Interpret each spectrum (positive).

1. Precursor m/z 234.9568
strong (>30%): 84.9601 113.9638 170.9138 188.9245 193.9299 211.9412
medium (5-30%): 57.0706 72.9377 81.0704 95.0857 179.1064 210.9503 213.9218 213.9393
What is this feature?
Reads as inorganic or metal-containing ion. Elutes at 406 s.

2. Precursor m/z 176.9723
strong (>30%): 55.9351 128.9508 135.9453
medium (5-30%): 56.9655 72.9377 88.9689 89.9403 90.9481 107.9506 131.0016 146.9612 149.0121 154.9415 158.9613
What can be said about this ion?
Reads as inorganic or metal-containing ion. Elutes at 410 s.

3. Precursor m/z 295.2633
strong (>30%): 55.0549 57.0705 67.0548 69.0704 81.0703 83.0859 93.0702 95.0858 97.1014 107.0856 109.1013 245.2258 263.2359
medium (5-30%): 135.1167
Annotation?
A weak lead: FA 18:1;O methyl ester, C19H36O3, [M+H-H2O]+. Elutes at 404 s.
Peak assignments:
  55.0549 = C4H7+
  57.0705 = C4H9+
  67.0548 = C5H7+
  69.0704 = C5H9+
  81.0703 = C6H9+
  83.0859 = C6H11+
  93.0702 = C7H9+
  95.0858 = C7H11+
  97.1014 = C7H13+ loss of C12H22O2
  107.0856 = C8H11+ loss of C11H24O2
  109.1013 = C8H13+ loss of C11H22O2
  135.1167 = C10H15+ loss of C9H20O2
  245.2258 = C18H29+ loss of CH6O2

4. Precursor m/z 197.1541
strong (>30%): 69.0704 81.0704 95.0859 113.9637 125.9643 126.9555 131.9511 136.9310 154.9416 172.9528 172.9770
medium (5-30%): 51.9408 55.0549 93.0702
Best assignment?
Composition C12H21O2+; not identified further. A better scan would help confirm this. Much of the strong signal is not assigned to this ion. Elutes at 406 s.

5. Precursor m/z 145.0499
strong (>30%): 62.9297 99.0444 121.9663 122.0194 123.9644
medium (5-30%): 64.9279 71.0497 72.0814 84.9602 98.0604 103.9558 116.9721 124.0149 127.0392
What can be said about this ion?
Composition C6H9O4+; not identified further. Much of the strong signal is not assigned to this ion. Elutes at 409 s.

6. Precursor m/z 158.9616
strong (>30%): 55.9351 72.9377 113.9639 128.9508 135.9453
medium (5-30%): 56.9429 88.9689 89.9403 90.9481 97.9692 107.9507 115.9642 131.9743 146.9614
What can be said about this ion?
Reads as inorganic or metal-containing ion. Elutes at 408 s.

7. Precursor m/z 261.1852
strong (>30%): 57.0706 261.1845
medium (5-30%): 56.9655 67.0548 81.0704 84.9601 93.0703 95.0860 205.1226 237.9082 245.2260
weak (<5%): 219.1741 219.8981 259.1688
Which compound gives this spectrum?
Ion formula probably C17H25O2+. Elutes at 408 s.
Peak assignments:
  57.0706 = C4H9+
  67.0548 = C5H7+ loss of C12H18O2
  81.0704 = C6H9+ loss of C11H16O2
  93.0703 = C7H9+ loss of C10H16O2
  95.0860 = C7H11+ loss of C10H14O2
  205.1226 = C13H17O2+ loss of C4H8
  219.1741 = C15H23O+ loss of C2H2O
  261.1845 = C17H25O2+ precursor
Structure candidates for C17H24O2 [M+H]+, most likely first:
  CC(=O)OCC=C(C)C#CC1=C(C)CCCC1(C)C (7%)
  CC(C)C12CCC(C)(O1)C(Oc1ccccc1)C2C (3%)
  not listed (90%)

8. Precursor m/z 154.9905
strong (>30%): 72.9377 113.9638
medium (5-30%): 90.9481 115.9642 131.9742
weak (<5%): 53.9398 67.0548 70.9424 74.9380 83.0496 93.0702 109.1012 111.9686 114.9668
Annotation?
Likely iron adduct ion: FeC4H7N2O+. Elutes at 408 s.

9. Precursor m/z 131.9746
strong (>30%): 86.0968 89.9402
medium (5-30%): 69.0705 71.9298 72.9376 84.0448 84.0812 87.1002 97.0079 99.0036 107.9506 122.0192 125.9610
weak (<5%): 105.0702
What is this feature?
Formula: undetermined. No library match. Elutes at 403 s.

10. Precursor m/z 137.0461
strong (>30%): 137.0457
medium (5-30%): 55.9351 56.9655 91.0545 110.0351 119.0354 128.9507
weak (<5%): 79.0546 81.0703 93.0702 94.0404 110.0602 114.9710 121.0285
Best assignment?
Ion C5H5N4O+, likely [M+H]+ of C5H4N4O; structure open. Elutes at 404 s.

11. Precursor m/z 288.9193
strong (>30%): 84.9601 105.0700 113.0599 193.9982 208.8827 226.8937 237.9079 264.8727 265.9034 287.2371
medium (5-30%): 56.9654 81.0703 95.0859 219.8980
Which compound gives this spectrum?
Reads as inorganic or metal-containing ion. A better scan would help confirm this. Elutes at 407 s.

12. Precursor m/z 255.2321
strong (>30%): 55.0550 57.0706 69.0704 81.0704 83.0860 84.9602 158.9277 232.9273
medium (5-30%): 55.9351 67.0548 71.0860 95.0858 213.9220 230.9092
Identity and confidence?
Composition C16H31O2+; not identified further. Elutes at 407 s.
Peak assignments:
  55.0550 = C4H7+
  57.0706 = C4H9+ loss of C12H22O2
  67.0548 = C5H7+ loss of C11H24O2
  69.0704 = C5H9+ loss of C11H22O2
  71.0860 = C5H11+ loss of C11H20O2
  81.0704 = C6H9+ loss of C10H22O2
  83.0860 = C6H11+ loss of C10H20O2
  95.0858 = C7H11+ loss of C9H20O2

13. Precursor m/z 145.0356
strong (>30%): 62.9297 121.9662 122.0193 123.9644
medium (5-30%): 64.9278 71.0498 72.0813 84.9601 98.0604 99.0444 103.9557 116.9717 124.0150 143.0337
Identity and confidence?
Fragments with one fitting formula: 99.0444 C5H7O2+, 71.0498 C4H7O+. Formula: undetermined. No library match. Elutes at 407 s.

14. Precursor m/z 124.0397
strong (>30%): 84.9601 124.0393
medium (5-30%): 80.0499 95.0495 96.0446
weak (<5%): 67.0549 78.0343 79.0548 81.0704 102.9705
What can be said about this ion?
Composition C6H6NO2+; not identified further. Elutes at 406 s.

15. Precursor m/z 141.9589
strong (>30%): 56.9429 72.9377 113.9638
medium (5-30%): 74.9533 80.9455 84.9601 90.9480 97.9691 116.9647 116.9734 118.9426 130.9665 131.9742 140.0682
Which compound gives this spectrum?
Likely iron adduct ion: FeC3H4NO2+. Elutes at 406 s.

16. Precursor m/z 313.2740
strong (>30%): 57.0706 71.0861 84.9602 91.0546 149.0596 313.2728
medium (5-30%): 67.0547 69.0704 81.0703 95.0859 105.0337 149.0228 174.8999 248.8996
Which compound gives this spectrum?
A weak lead: MG 16:0, C19H38O4, [M+H-H2O]+. Elutes at 409 s.
Peak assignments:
  57.0706 = C4H9+
  67.0547 = C5H7+
  69.0704 = C5H9+
  71.0861 = C5H11+
  81.0703 = C6H9+
  91.0546 = C7H7+
  95.0859 = C7H11+
  313.2728 = C19H37O3+ precursor

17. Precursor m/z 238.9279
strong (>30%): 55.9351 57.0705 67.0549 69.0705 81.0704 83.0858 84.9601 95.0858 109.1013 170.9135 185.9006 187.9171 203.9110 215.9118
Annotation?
Reads as inorganic or metal-containing ion. A better scan would help confirm this. Elutes at 406 s.

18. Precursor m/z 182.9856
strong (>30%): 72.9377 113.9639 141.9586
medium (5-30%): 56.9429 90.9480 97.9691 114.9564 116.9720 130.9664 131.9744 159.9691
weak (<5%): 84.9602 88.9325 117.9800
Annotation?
Reads as inorganic or metal-containing ion. Elutes at 408 s.

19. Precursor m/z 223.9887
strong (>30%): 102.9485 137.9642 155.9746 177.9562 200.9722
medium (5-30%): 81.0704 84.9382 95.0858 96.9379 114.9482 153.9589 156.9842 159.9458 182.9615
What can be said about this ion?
Reads as inorganic or metal-containing ion. Elutes at 406 s.

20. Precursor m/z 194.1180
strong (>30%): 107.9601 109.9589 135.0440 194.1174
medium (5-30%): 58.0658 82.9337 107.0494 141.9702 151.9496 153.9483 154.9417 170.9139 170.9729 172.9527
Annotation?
Ion C11H16NO2+, likely [M+H]+ of C11H15NO2; structure open. Much of the strong signal is not assigned to this ion. Elutes at 405 s.

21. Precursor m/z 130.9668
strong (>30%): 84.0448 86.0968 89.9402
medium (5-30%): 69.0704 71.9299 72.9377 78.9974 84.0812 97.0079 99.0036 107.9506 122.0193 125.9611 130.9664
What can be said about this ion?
Likely iron adduct ion: FeC2H5NO2+. A better scan would help confirm this. Elutes at 409 s.

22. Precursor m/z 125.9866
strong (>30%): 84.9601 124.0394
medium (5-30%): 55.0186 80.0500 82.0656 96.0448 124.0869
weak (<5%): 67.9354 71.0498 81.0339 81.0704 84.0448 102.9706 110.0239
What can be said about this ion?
Formula: undetermined. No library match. Elutes at 407 s.

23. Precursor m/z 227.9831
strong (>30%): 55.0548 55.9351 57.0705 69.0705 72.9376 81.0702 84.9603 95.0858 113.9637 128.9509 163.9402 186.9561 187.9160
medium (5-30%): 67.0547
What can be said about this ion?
Likely iron adduct ion: FeC7H7N3ONa+. Elutes at 404 s.

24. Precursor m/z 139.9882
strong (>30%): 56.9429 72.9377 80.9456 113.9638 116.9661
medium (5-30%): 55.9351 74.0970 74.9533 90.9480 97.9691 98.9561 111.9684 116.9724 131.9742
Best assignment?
Reads as inorganic or metal-containing ion. Elutes at 408 s.

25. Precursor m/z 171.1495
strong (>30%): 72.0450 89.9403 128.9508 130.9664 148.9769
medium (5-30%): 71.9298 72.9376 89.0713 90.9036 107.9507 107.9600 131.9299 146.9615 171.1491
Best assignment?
Ion formula probably C9H19N2O+. This spectrum alone may not be enough to confirm it. Much of the strong signal is not assigned to this ion. Elutes at 409 s.

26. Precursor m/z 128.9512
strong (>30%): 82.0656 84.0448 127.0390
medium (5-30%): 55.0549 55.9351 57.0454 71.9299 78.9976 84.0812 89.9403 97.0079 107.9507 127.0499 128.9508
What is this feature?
Formula: undetermined. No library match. Elutes at 410 s.

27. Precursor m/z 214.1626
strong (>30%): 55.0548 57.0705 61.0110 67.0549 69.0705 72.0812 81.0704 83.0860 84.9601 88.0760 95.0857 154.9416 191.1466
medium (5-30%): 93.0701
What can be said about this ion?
Ion formula probably C12H24NS+. A better scan would help confirm this. Elutes at 406 s.
Peak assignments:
  55.0548 = C4H7+ loss of C8H17NS
  57.0705 = C4H9+ loss of C8H15NS
  61.0110 = C2H5S+ loss of C10H19N
  67.0549 = C5H7+ loss of C7H17NS
  69.0705 = C5H9+ loss of C7H15NS
  72.0812 = C4H10N+ loss of C8H14S
  81.0704 = C6H9+ loss of C6H15NS
  83.0860 = C6H11+ loss of C6H13NS
  93.0701 = C7H9+ loss of C5H15NS
  95.0857 = C7H11+ loss of C5H13NS

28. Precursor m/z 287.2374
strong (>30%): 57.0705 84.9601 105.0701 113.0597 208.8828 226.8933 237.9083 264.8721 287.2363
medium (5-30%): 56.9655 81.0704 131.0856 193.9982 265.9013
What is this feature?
Composition C20H31O+; not identified further. A better scan would help confirm this. Much of the strong signal is not assigned to this ion. Elutes at 409 s.

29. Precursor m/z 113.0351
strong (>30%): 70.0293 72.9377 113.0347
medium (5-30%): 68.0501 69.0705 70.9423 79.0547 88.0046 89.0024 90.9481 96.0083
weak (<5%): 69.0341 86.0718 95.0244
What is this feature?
Composition C4H5N2O2+; not identified further. A better scan would help confirm this. Elutes at 409 s.

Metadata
Sample origin: Mus musculus
MS platform: Q Exactive Plus
Intestine segment position: A
Treatment: vehicle
Time: 10 days of treatment
Health: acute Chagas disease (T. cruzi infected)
Material: large intestine tissue
Project: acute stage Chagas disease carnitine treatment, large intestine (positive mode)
